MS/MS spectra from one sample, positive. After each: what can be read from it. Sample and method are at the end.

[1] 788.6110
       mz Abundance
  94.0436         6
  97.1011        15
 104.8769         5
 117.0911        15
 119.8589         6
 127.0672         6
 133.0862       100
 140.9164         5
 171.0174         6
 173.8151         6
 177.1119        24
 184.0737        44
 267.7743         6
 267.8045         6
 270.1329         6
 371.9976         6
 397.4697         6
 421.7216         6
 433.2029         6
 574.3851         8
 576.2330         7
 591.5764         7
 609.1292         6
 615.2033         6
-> By mass alone: 133.0862 C6H13O3+, 117.0911 C6H13O2+, 97.1011 C7H13+. Commonly read as 133.0862 (polyethylene glycol unit), though other structures fit. No confident formula. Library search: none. Observed at 595 s.

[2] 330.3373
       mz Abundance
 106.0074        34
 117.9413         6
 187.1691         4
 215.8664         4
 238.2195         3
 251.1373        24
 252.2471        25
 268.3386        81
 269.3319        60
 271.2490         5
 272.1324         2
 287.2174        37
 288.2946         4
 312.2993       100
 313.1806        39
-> Ion formula probably C20H44NO2+. Some main peaks are unassigned, so the spectrum may be mixed. Observed at 596 s.

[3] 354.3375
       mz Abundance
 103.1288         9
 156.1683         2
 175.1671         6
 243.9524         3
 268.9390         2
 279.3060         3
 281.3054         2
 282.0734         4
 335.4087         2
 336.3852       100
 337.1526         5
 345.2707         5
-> Ion formula probably C22H44NO2+. This scan alone may not settle the call. Some main peaks are unassigned, so the spectrum may be mixed. Observed at 597 s.

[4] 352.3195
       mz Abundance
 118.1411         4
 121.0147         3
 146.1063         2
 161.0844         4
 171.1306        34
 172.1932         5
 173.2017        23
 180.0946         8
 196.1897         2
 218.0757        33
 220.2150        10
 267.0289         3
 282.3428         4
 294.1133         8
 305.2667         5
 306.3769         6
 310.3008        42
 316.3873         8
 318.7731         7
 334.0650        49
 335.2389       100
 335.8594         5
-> Ion formula probably C20H43NNaO2+. This ion alone may not settle the call. Some main peaks are unassigned, so the spectrum may be mixed. Observed at 597 s.

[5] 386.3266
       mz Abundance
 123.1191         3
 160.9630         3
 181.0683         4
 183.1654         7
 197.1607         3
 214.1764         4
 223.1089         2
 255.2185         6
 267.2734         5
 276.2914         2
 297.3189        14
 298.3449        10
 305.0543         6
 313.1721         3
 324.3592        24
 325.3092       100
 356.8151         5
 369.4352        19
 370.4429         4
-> Ion formula probably C22H44NO4+. Observed at 600 s.

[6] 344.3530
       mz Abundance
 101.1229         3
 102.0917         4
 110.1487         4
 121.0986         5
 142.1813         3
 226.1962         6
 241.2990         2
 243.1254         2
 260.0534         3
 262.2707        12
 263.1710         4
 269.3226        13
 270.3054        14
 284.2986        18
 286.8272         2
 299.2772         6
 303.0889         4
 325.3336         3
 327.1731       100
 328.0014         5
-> Ion formula probably C21H46NO2+. This scan alone may not settle the call. Some main peaks are unassigned, so the spectrum may be mixed. Observed at 611 s.

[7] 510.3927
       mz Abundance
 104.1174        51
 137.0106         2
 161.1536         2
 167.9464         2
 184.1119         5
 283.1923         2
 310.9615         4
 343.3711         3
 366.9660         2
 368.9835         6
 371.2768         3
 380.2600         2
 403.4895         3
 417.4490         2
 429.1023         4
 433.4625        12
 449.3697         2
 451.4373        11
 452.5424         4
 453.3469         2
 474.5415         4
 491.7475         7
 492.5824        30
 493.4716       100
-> Ion formula probably C26H57NO6P+. Some main peaks are unassigned, so the spectrum may be mixed. Observed at 612 s.

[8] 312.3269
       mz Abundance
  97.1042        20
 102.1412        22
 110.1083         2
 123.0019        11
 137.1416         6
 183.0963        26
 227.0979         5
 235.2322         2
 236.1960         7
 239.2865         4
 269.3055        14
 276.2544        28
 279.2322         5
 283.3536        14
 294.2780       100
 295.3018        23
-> Ion formula probably C20H42NO+. Some main peaks are unassigned, so the spectrum may be mixed. Observed at 613 s.

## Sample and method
Organism or sample type: Homo sapiens
Mass spectrometer: LTQ Orbitrap Velos
Preparation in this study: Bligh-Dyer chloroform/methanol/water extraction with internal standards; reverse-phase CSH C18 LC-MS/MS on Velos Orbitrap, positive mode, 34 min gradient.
Material: cells
Time: 48 h
Strain: HEK293T
Treatment: viral protein orf8 plasmid
Data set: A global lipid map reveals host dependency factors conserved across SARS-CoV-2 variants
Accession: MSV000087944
